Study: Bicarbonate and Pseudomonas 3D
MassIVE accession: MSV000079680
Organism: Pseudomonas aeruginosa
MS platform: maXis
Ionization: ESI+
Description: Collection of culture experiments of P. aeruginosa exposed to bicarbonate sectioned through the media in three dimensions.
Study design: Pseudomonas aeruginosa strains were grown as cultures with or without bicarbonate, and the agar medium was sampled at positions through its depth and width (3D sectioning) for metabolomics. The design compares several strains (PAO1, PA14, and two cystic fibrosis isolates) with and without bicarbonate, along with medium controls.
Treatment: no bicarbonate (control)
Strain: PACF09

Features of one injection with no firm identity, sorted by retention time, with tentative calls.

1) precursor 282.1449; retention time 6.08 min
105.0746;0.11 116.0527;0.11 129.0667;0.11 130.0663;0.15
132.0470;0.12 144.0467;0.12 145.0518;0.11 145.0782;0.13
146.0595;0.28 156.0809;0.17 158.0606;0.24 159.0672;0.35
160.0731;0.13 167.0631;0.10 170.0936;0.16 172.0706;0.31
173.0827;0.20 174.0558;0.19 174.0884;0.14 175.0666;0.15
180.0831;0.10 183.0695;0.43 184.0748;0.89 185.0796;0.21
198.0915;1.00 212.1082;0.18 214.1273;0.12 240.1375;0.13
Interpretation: By mass alone: 172.0706 C6H10N3O3+, 156.0809 C11H10N+. No confident formula. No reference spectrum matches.

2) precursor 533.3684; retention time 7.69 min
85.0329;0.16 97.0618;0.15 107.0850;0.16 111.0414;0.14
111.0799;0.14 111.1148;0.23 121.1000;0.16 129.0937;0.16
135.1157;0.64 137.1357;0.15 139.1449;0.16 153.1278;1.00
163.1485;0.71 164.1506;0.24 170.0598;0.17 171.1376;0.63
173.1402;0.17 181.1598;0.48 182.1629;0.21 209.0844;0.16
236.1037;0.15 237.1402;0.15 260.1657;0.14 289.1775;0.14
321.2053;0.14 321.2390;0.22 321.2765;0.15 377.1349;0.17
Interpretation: Likely formula C28H52O9 ([M+H]+, ion C28H53O9+).

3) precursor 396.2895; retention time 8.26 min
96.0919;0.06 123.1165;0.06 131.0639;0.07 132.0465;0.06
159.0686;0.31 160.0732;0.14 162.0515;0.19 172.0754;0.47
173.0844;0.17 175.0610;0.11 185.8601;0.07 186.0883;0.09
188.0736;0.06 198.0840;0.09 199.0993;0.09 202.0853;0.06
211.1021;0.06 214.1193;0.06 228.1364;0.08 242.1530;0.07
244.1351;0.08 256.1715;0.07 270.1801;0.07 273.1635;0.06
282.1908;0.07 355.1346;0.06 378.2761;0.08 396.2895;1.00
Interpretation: Best ion formula, uncertain: C26H38NO2+.

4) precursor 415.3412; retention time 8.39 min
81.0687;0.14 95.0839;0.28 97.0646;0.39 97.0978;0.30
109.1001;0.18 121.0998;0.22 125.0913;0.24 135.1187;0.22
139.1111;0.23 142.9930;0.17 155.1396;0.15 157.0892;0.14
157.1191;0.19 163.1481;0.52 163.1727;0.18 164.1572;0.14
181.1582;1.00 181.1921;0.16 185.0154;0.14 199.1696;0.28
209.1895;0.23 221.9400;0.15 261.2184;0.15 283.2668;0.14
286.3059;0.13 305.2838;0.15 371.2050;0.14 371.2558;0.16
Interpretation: Best ion formula, uncertain: C24H47O5+. Some main peaks are unassigned, so the spectrum may be mixed.

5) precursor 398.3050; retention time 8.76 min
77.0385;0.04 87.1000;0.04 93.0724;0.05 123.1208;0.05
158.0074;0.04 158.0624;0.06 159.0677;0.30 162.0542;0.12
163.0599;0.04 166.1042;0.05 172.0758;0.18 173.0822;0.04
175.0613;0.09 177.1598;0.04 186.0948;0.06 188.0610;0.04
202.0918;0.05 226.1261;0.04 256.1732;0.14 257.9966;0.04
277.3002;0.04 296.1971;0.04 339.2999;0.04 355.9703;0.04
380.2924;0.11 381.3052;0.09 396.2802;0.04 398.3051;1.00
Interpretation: Best ion formula, uncertain: C26H40NO2+.

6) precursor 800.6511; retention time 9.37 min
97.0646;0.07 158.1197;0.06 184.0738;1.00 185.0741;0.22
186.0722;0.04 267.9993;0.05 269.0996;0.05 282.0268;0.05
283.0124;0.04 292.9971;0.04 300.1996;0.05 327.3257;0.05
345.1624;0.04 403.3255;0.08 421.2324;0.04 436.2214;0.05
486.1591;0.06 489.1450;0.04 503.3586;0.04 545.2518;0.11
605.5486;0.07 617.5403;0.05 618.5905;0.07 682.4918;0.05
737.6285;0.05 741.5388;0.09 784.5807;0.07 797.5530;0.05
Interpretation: Probably PC O-38:2, C46H90NO7P, as [M+H]+. Estimated probability 0.74.
Peak assignments: 97.0646: C6H9O+; 184.0738: C5H15NO4P+; 327.3257: C21H43O2+; 421.2324: C20H38O7P+; 605.5486: C39H73O4+; 618.5905: C37H81NO3P+

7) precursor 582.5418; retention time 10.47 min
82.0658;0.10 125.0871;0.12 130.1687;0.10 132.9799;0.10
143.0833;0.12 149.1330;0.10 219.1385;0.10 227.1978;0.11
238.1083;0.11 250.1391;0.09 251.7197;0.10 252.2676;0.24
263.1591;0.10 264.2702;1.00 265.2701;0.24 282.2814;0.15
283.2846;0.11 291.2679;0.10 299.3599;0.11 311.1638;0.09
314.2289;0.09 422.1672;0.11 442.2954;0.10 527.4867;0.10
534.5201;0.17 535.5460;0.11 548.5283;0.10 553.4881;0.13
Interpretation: Tentatively the lipid Cer 36:1;O3 (C36H71NO4, [M+H]+). Estimated probability 0.57.
Peak assignments: 82.0658: C5H8N+; 149.1330: C11H17+; 219.1385: C14H19O2+; 252.2676: C17H34N+; 264.2702: C18H34N+; 291.2679: C20H35O+; 534.5201: C35H68NO2+ (CH4O2 lost)

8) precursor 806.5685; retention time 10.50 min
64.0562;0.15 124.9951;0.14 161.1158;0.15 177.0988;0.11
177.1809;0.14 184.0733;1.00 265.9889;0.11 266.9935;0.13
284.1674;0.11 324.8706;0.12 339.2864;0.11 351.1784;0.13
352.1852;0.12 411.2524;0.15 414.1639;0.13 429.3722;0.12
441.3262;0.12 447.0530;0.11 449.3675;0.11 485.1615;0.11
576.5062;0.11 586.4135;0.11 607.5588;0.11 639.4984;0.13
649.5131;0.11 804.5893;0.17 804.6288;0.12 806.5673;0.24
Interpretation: Probably PC 38:6, C46H80NO8P, as [M+H]+. Estimated probability 0.74.
Peak assignments: 161.1158: C8H17O3+; 184.0733: C5H15NO4P+; 339.2864: C21H39O3+; 352.1852: C15H31NO6P+; 429.3722: C29H49O2+; 576.5062: C33H71NO4P+; 806.5673: C46H81NO8P+ (precursor)
